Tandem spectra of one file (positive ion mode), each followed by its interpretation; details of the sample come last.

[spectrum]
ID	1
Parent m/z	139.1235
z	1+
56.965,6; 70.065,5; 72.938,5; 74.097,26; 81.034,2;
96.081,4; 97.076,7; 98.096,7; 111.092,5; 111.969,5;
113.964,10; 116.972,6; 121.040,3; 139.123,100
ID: Ion formula probably C8H15N2+. A better scan would help confirm this. Confidence 0.72. RT 261 s.
Peak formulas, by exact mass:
70.065 = C4H8N+ (C4H7N lost)
74.097 = C4H12N+ (C4H3N lost)
96.081 = C6H10N+ (C2H5N lost)
97.076 = C5H9N2+ (C3H6 lost)
98.096 = C6H12N+ (C2H3N lost)
111.092 = C6H11N2+ (C2H4 lost)
139.123 = C8H15N2+ (precursor)

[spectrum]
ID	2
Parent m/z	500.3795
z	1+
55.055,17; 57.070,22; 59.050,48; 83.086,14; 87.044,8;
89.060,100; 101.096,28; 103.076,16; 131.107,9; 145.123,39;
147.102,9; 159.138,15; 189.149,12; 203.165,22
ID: Tentatively CCCCOCCOCCOCCOCCOCCOCCOCCOCCOCCCC or a related isomer (C24H50O9, [M+NH4]+). Confidence 0.51. RT 260 s.
Chance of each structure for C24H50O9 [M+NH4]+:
CCCCOCCOCCOCCOCCOCCOCCOCCOCCOCCCC 0.28
CCCCOCCOCCOCC(C)OCC(C)OCC(C)OCC(C)OCCOCCO (in silico) 0.03
something else 0.69
Peak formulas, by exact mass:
55.055 = C4H7+
57.070 = C4H9+
59.050 = C3H7O+
83.086 = C6H11+
87.044 = C4H7O2+
89.060 = C4H9O2+
101.096 = C6H13O+
103.076 = C5H11O2+
131.107 = C7H15O2+
145.123 = C8H17O2+
147.102 = C7H15O3+
159.138 = C9H19O2+
189.149 = C10H21O3+
203.165 = C11H23O3+

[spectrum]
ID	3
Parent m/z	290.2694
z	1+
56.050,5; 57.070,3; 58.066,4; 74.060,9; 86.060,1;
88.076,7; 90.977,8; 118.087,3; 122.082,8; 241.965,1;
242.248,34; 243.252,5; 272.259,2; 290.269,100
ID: Likely formula C16H35NO3 ([M+H]+, ion C16H36NO3+). Likely class: Organonitrogen compounds. Confidence 0.89. RT 260 s.
Chance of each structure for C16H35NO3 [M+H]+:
N,N-bis(2-hydroxyethyl)dodecan-1-amine oxide, CCCCCCCCCCCC[N+]([O-])(CCO)CCO 0.49
something else 0.51
Peak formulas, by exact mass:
56.050 = C3H6N+
57.070 = C4H9+
58.066 = C3H8N+
74.060 = C3H8NO+
86.060 = C4H8NO+
88.076 = C4H10NO+
118.087 = C5H12NO2+
122.082 = C4H12NO3+
242.248 = C15H32NO+ (CH4O2 lost)
272.259 = C16H34NO2+ (H2O lost)
290.269 = C16H36NO3+ (precursor)

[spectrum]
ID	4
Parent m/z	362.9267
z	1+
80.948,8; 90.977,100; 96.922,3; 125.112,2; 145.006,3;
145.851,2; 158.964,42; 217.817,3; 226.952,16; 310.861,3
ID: Likely salt cluster ion: C5H5O10Na6+. Confidence 0.94. RT 251 s.

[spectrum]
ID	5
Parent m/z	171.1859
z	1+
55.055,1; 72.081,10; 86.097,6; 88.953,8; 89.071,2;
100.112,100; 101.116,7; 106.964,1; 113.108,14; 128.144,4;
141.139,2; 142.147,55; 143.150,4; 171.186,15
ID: Likely formula C10H22N2 ([M+H]+, ion C10H23N2+). Confidence 0.88. RT 247 s.
Chance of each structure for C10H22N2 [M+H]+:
N,N,N',N'-tetraethylethene-1,2-diamine, CCN(C=CN(CC)CC)CC 0.17
something else 0.83
Peak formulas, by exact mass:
72.081 = C4H10N+ (C6H13N lost)
86.097 = C5H12N+ (C5H11N lost)
100.112 = C6H14N+ (C4H9N lost)
113.108 = C6H13N2+ (C4H10 lost)
128.144 = C8H18N+ (C2H5N lost)
171.186 = C10H23N2+ (precursor)

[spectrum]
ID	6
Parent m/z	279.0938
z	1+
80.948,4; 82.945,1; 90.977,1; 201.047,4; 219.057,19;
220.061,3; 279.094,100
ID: Ion formula probably C18H16OP+. RT 252 s.

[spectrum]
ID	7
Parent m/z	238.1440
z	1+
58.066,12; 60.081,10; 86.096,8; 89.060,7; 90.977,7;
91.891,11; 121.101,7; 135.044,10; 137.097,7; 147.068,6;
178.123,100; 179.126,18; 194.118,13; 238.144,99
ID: Ion formula probably C13H20NO3+. Confidence 0.68. RT 248 s.
Peak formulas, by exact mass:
58.066 = C3H8N+
60.081 = C3H10N+
86.096 = C5H12N+
121.101 = C9H13+
135.044 = C8H7O2+
137.097 = C9H13O+
178.123 = C11H16NO+ (C2H4O2 lost)
194.118 = C11H16NO2+ (C2H4O lost)
238.144 = C13H20NO3+ (precursor)

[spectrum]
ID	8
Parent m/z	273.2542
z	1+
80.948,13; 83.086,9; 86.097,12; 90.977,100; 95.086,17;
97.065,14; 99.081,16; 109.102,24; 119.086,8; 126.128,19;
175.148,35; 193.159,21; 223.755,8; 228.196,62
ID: Losses from the precursor: C2H7N to 228.196. By mass alone: 126.128 C8H16N+, 109.102 C8H13+, 99.081 C6H11O+, 95.086 C7H11+, 86.097 C5H12N+, 83.086 C6H11+. RT 245 s.

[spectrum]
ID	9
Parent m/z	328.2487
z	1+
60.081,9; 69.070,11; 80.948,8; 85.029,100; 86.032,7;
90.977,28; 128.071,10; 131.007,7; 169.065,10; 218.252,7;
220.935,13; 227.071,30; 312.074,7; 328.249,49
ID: Tentatively the lipid CAR 11:1 (C18H33NO4, [M+H]+). Confidence 0.51. RT 242 s.
Peak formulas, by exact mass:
60.081 = C3H10N+
69.070 = C5H9+
85.029 = C4H5O2+
128.071 = C6H10NO2+
328.249 = C18H34NO4+ (precursor)

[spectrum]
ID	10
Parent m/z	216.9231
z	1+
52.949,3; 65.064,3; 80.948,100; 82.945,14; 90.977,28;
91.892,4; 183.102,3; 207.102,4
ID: Likely salt cluster ion: C2O2ClF3Na3+. Confidence 0.97. RT 242 s.

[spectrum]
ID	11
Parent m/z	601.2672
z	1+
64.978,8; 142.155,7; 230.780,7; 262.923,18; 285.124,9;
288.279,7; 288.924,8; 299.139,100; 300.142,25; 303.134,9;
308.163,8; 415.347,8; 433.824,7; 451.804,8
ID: Ion formula probably C33H37N4O7+. Likely class: Tetrapyrroles and derivatives. Confidence 0.76. RT 254 s.
Peak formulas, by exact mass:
285.124 = C16H17N2O3+
299.139 = C17H19N2O3+
303.134 = C16H19N2O4+

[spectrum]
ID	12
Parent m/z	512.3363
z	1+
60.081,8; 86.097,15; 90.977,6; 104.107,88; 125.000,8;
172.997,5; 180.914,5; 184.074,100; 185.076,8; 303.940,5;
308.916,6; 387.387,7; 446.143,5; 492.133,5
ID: Tentatively the lipid LPC 16:0;O (C24H50NO8P, [M+H]+). Confidence 0.96. RT 246 s.
Peak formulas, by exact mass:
60.081 = C3H10N+
86.097 = C5H12N+
104.107 = C5H14NO+
125.000 = C2H6O4P+
184.074 = C5H15NO4P+

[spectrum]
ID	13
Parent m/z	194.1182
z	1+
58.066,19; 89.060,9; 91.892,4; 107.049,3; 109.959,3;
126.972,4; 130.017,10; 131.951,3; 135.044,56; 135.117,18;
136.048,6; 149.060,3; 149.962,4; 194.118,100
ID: Ion formula probably C11H16NO2+. Confidence 0.62. RT 250 s.
Chance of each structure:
(3-carboxyphenyl)methyl-trimethylazanium, C[N+](C)(C)Cc1cccc(C(=O)O)c1 as [M]+ 0.34
(4-carboxyphenyl)methyl-trimethylazanium, C[N+](C)(C)Cc1ccc(C(=O)O)cc1 as [M]+ 0.12
1,3-Benzodioxolylbutanamine, CCC(N)Cc1ccc2c(c1)OCO2 as [M+H]+ 0.05
something else 0.49
Peak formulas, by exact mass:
58.066 = C3H8N+
107.049 = C7H7O+ (C4H9NO lost)
135.044 = C8H7O2+ (C3H9N lost)
135.117 = C10H15+ (CHNO2 lost)
149.060 = C9H9O2+ (C2H7N lost)
194.118 = C11H16NO2+ (precursor)

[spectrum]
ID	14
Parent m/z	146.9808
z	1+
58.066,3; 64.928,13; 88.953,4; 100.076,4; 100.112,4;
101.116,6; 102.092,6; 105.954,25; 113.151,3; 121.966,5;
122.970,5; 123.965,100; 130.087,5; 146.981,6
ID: Reads as inorganic or metal-containing ion. Confidence 0.80. RT 261 s.

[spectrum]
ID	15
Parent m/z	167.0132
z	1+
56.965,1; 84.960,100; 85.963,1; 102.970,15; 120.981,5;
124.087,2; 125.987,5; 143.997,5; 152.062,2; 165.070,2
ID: Reads as inorganic or metal-containing ion. Confidence 0.80. RT 261 s.

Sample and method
Species: Homo sapiens
Acquired on: Q Exactive
Run details: material: serum
Data set: U19 T1000 Serum Untargeted Metabolomics
